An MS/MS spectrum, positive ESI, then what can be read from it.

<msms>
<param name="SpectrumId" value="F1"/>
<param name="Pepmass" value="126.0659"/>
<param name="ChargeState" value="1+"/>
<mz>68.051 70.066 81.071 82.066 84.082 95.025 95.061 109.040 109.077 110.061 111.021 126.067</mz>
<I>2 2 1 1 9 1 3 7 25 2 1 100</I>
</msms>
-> By mass alone: 109.040 C5H5N2O+, 95.061 C5H7N2+, 82.066 C5H8N+, 70.066 C4H8N+, 68.051 C4H6N+. It comes off at 431 s.

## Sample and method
Organism or sample type: Solirubrobacter_sp
Acquired on: Q Exactive
Study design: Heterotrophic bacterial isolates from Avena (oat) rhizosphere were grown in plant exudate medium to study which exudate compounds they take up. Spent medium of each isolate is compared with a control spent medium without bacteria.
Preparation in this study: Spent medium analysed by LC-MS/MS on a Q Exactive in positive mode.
Method: Q Exactive, positive mode, LC-MS/MS
Material: spent medium
Strain: URHD0082
Treatment: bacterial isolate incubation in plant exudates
Dataset: Avena isolates exudates uptake
